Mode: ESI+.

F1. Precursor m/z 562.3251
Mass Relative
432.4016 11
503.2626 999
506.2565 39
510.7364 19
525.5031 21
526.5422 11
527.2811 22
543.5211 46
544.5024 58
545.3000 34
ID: Ion formula C26H54KNO7P+; adduct and structure open. This scan alone may not settle the call. Some main peaks are unassigned, so the spectrum may be mixed. tR 9.2 min.

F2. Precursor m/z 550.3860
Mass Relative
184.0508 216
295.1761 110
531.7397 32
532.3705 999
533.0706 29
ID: Ion formula probably C28H57NO7P+. tR 9.3 min.

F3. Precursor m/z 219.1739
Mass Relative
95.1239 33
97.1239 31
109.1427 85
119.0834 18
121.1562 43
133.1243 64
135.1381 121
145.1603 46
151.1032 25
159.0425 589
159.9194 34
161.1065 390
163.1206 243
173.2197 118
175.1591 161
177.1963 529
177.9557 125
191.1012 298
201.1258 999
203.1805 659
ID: Ion formula C15H23O+; adduct and structure open. This scan alone may not settle the call. tR 9.3 min.

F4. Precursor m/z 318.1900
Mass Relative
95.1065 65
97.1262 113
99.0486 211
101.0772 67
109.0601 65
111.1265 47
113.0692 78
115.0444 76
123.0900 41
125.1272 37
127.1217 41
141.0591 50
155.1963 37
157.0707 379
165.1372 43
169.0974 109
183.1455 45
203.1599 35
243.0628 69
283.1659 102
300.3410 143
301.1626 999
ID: Precursor loses NH3 to 301.1626. Ion formula probably C15H28NO6+. This scan alone may not settle the call. tR 9.4 min.

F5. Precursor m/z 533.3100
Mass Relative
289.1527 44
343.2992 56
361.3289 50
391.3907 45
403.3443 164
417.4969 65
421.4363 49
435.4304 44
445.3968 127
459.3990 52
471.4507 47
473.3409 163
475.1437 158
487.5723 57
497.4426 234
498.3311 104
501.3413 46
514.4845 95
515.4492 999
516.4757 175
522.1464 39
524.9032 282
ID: Ion formula probably C28H46NaO8+. This scan alone may not settle the call. tR 9.5 min.

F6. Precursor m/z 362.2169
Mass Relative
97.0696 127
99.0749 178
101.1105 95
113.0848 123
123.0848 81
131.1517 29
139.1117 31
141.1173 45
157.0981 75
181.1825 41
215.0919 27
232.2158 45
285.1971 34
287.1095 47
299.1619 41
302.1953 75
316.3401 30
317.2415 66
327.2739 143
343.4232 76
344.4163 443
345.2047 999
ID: Ion formula C17H32NO7+; adduct and structure open. This scan alone may not settle the call. tR 9.5 min.

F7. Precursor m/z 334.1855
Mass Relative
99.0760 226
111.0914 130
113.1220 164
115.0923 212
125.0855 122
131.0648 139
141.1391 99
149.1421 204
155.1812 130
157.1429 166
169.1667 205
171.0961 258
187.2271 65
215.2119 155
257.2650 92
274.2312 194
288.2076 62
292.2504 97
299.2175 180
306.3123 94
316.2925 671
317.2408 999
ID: Ion formula C15H28NO7+; adduct and structure open. This scan alone may not settle the call. tR 9.7 min.

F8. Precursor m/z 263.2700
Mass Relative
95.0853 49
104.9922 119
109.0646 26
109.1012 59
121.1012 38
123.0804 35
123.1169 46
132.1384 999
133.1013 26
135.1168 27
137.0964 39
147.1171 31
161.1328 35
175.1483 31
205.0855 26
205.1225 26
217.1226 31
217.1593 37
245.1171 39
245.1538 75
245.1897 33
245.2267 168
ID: Peaks explained: 132.1384 C7H18NO+, 109.1012 C8H13+. Ion formula probably C14H35N2O2+. Confidence 0.74. tR 9.8 min.

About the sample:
Sample origin: Homo sapiens
MS platform: LTQ Velos ETD
Study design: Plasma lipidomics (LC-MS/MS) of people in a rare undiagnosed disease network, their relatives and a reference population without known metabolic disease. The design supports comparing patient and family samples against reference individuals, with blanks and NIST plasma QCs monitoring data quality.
Method: LC-MS/MS lipidomics positive mode
Material: blood plasma
Clinical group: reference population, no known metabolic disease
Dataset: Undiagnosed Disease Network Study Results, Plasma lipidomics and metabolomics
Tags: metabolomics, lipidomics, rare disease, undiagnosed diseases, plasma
